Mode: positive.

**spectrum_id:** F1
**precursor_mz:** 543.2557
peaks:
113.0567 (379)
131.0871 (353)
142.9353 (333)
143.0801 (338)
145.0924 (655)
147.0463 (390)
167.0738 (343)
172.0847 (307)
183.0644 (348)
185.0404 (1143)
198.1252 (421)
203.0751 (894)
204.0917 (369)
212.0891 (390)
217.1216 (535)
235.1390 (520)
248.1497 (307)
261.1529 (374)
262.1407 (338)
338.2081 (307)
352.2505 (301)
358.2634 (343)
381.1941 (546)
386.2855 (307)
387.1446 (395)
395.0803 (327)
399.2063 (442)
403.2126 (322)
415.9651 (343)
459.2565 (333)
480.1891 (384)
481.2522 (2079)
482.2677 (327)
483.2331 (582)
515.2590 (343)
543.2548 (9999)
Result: Composition C28H40NaO9+; not identified further. Another ion of the same compound would help confirm this. tR 4.8 min.

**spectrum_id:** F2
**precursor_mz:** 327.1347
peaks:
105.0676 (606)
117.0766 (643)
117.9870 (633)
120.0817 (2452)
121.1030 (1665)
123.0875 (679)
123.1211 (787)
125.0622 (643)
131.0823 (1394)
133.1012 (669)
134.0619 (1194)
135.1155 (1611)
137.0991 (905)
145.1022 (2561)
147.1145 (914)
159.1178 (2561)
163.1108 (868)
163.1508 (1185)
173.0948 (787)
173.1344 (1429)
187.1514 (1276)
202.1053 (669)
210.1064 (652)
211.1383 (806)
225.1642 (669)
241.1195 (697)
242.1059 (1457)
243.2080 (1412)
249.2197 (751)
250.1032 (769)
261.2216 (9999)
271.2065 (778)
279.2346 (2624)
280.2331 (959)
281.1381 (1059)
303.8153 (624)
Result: Tentative composition C18H19N2O4+. A better scan would help confirm this. Much of the strong signal is not assigned to this ion. tR 4.7 min.

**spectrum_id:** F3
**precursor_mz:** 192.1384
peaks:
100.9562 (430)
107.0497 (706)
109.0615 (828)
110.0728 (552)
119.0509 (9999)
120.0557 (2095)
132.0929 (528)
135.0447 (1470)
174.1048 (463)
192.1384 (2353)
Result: Composition C12H18NO+; not identified further. A better scan would help confirm this. Much of the strong signal is not assigned to this ion. tR 4.4 min.

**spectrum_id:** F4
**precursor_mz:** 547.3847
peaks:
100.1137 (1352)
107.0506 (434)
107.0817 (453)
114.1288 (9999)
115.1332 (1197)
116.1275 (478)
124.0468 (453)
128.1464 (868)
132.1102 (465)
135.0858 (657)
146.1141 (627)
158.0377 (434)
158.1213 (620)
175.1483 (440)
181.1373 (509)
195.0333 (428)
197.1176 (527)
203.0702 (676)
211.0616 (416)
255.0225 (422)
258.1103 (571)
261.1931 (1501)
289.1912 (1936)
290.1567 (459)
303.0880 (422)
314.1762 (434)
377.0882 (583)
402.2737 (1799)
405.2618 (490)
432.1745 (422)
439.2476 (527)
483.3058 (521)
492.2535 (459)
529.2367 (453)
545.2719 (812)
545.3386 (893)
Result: Tentative composition C30H51N4O5+. tR 4.3 min.
Fragment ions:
107.0817 C3H11N2O2+
114.1288 C7H16N+
175.1483 C13H19+
197.1176 C11H17O3+
203.0702 C12H11O3+
258.1103 C10H16N3O5+
261.1931 C11H25N4O3+
289.1912 C17H25N2O2+
314.1762 C19H24NO3+
402.2737 C23H36N3O3+

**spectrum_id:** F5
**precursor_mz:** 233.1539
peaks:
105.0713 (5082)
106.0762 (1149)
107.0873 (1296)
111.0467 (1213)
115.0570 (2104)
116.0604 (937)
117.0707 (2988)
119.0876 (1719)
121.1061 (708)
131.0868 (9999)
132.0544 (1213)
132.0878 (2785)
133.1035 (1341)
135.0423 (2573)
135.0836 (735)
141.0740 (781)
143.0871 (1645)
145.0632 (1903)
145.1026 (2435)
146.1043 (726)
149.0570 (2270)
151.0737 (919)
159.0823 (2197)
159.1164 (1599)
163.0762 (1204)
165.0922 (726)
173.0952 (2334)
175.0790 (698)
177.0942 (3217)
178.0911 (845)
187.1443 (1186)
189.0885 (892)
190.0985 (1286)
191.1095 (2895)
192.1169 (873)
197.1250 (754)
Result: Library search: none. No confident formula. Small ions: 165.0922 C10H13O2+, 159.1164 C12H15+, 117.0707 C9H9+. tR 4.7 min.

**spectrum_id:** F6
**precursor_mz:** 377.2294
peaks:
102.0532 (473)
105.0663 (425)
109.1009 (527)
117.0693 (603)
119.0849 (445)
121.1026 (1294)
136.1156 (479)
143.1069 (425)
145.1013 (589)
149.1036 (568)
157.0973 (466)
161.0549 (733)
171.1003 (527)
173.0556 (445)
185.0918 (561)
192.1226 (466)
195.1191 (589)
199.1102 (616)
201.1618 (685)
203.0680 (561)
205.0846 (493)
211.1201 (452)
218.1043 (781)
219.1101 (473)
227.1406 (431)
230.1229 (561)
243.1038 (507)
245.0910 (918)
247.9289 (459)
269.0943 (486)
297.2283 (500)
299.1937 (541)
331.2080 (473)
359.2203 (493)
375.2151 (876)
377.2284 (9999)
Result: Tentative composition C20H34NaO5+. tR 4.5 min.

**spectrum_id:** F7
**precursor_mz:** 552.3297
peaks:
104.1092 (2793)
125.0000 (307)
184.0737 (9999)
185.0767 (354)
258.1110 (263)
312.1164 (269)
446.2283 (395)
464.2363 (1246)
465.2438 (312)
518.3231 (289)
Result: Tentative composition C26H51NO9P+. A better scan would help confirm this. tR 5.0 min.
Fragment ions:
184.0737 C5H15NO4P+

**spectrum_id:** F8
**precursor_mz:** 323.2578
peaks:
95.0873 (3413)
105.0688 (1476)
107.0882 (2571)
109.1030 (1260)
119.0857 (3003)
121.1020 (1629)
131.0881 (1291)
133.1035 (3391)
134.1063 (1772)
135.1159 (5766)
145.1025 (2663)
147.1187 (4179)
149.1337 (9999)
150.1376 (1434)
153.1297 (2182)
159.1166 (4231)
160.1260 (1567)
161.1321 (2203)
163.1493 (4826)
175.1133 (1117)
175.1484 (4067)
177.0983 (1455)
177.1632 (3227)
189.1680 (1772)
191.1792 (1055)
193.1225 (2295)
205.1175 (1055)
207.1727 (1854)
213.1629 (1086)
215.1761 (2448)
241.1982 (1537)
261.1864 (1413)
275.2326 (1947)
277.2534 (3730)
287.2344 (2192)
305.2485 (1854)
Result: Composition C20H35O3+; not identified further. tR 4.4 min.

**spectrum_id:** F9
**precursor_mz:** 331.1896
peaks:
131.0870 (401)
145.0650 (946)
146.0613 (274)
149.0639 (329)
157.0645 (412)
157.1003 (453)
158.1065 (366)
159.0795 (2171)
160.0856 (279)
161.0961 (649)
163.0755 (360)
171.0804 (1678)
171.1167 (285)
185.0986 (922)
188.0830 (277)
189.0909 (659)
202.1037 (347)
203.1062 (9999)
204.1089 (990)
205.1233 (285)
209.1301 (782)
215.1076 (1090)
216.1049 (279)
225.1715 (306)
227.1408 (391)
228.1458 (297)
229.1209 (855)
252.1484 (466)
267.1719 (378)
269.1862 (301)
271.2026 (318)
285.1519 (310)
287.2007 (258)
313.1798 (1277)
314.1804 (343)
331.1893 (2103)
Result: Likely 15-Hydroxy-7-oxodehydroabietic acid, CC(C)(O)c1ccc2c(c1)C(=O)CC1C(C)(C(=O)O)CCCC21C or a close isomer (C20H26O4, [M+H]+). Likely class: Prenol lipids. tR 4.6 min.
Fragment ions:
145.0650 C10H9O+
157.0645 C11H9O+
161.0961 C11H13O+
171.0804 C12H11O+
189.0909 C12H13O2+
203.1062 C13H15O2+
215.1076 C14H15O2+
313.1798 C20H25O3+ (loss of H2O)
331.1893 C20H27O4+ (precursor)
Possible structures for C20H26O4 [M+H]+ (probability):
15-Hydroxy-7-oxodehydroabietic acid, CC(C)(O)c1ccc2c(c1)C(=O)CC1C(C)(C(=O)O)CCCC21C (0.31)
other (0.69)

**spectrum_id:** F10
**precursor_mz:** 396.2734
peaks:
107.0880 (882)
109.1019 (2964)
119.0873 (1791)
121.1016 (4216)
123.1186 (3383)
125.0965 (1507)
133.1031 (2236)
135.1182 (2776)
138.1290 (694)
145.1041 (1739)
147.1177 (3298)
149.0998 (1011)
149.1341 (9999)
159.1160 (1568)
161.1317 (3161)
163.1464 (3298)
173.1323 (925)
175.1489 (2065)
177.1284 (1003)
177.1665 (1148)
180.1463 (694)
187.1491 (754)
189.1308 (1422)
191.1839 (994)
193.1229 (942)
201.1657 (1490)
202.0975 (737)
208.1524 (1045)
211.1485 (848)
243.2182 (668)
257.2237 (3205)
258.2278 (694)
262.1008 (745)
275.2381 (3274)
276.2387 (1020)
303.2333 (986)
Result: Composition C22H38NO5+; not identified further. A better scan would help confirm this. Much of the strong signal is not assigned to this ion. tR 5.1 min.

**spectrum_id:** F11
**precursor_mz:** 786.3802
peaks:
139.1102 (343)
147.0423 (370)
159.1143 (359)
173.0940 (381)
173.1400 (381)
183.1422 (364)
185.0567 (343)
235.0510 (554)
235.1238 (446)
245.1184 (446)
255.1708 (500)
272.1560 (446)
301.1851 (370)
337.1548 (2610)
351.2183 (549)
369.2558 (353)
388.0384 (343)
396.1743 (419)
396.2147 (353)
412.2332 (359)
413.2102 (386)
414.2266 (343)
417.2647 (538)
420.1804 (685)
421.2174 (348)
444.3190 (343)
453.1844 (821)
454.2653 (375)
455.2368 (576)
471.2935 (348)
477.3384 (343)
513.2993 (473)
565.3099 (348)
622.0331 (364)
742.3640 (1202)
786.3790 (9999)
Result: Tentative composition C39H53N7NaO9+. A better scan would help confirm this. tR 4.4 min.
Fragment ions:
139.1102 C7H16NaO+
173.0940 C10H14NaO+
173.1400 C7H17N4O+
235.1238 C16H15N2+
245.1184 C15H17O3+
255.1708 C13H23N2O3+
272.1560 C7H22N5O6+
742.3640 C38H51N6NaO8+•
786.3790 C39H53N7NaO9+ (precursor)
Possible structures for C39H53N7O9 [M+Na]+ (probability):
Talaromin A, CCC(C)C1NC(=O)C(C)NC(=O)C(C(C)O)NC(=O)C(Cc2ccc(O)cc2)NC(=O)C(C(C)C)NC(=O)c2ccccc2NC(=O)C2CCCN2C1=O (0.10)
other (0.90)

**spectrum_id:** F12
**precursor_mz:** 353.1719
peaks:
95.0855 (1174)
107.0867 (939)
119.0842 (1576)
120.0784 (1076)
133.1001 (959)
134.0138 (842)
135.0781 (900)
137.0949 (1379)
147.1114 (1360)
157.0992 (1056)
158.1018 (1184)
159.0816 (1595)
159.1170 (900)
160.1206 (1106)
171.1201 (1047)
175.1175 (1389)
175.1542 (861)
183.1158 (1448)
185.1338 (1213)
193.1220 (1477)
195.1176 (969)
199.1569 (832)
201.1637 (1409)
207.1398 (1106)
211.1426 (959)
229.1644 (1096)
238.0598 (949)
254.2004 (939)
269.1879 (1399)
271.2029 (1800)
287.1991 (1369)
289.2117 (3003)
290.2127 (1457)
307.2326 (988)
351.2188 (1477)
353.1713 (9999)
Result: Tentative composition C20H26NaO4+. tR 4.6 min.

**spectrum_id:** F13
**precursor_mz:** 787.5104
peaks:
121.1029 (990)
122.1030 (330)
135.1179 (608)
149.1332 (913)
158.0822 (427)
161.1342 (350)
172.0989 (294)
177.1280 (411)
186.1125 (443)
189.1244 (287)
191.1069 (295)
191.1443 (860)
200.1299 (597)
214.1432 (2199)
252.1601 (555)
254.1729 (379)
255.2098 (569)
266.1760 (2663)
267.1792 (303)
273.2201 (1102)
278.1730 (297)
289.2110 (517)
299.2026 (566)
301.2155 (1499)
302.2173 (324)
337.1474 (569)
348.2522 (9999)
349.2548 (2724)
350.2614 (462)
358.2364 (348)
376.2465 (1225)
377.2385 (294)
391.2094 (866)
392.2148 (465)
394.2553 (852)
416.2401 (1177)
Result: C44H71N2O10+; most likely C22H35NO5 as [2M+H]+. No structure assigned. Another ion of the same compound would help confirm this. tR 4.9 min.
Fragment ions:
135.1179 C10H15+
149.1332 C11H17+
158.0822 C7H12NO3+
177.1280 C12H17O+
186.1125 C9H16NO3+
191.1443 C13H19O+
214.1432 C11H20NO3+
252.1601 C14H22NO3+
255.2098 C19H27+
266.1760 C15H24NO3+
299.2026 C20H27O2+
301.2155 C20H29O2+
348.2522 C21H34NO3+
391.2094 C17H31N2O8+
394.2553 C29H32N+
416.2401 C31H30N+

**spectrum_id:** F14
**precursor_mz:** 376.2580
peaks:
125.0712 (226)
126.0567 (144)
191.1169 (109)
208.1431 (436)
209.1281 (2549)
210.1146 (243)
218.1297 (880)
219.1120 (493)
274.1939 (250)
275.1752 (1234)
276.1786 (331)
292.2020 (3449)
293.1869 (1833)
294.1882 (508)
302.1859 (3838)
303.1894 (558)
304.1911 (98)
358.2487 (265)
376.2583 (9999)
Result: [M+H]+ of C21H33N3O3, probably CC(C)(C)C(=O)Nc1cc(NC(=O)C(C)(C)C)cc(NC(=O)C(C)(C)C)c1. Likely class: Benzene and substituted derivatives. tR 5.2 min.
Fragment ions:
125.0712 C6H9N2O+
209.1281 C11H17N2O2+
218.1297 C12H16N3O+
219.1120 C12H15N2O2+
275.1752 C16H23N2O2+ (*c1cc(NC(=O)C(C)(C)C)cc(NC(=O)C(C)(C)C)c1)
292.2020 C16H26N3O2+ (*Nc1cc(NC(=O)C(C)(C)C)cc(NC(=O)C(C)(C)C)c1)
293.1869 C16H25N2O3+ (loss of C5H9N)
302.1859 C17H24N3O2+ (loss of C4H10O)
358.2487 C21H32N3O2+ (loss of H2O)
376.2583 C21H34N3O3+ (precursor)
Possible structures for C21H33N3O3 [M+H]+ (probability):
CC(C)(C)C(=O)Nc1cc(NC(=O)C(C)(C)C)cc(NC(=O)C(C)(C)C)c1 (0.71)
other (0.29)

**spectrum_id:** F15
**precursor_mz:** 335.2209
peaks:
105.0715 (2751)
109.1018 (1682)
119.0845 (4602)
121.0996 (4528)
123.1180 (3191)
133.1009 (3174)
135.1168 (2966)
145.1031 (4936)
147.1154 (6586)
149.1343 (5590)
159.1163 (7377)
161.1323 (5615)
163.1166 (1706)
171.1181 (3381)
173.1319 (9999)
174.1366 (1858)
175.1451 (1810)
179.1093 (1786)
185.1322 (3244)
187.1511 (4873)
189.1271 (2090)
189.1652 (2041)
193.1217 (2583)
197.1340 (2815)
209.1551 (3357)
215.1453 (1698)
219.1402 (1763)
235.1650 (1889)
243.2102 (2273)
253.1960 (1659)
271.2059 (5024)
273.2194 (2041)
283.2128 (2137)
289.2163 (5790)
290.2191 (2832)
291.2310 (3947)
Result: C20H31O4+; most likely C20H30O4 as [M+H]+. No structure assigned. tR 4.3 min.
Fragment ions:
109.1018 C8H13+
123.1180 C9H15+
133.1009 C10H13+
135.1168 C10H15+
159.1163 C12H15+
161.1323 C12H17+
171.1181 C13H15+
173.1319 C13H17+
185.1322 C14H17+
189.1271 C13H17O+
189.1652 C14H21+
193.1217 C12H17O2+
209.1551 C13H21O2+
243.2102 C18H27+ (loss of C2H4O4)
253.1960 C19H25+ (loss of CH6O4)
271.2059 C19H27O+ (loss of CH2O2 + H2O)
289.2163 C19H29O2+ (loss of CH2O2)
291.2310 C19H31O2+ (loss of CO2)
Possible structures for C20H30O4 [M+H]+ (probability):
C=CC1(C)CC(O)C2(CCC3C(C)(C(=O)O)CCCC3(C)C2=O)C1 (0.20)
Agathic acid, C=C1CCC2C(C)(C(=O)O)CCCC2(C)C1CCC(C)=CC(=O)O (0.11)
other (0.69)

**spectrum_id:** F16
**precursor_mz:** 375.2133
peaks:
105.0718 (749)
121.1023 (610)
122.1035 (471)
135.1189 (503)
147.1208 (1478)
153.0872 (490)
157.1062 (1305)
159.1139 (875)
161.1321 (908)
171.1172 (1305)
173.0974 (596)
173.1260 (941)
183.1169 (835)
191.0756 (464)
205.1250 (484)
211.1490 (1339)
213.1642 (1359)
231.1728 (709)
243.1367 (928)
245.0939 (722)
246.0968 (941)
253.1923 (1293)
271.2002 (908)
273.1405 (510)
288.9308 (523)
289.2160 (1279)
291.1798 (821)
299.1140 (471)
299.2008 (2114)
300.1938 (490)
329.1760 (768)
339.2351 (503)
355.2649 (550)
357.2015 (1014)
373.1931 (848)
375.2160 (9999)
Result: Composition C20H32NaO5+; not identified further. tR 4.5 min.

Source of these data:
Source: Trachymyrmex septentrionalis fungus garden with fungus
Mass spectrometer: maXis
Extract: dichloromethane-methanol 2:1
Strain: JKS1884
Material: fungus garden
Method: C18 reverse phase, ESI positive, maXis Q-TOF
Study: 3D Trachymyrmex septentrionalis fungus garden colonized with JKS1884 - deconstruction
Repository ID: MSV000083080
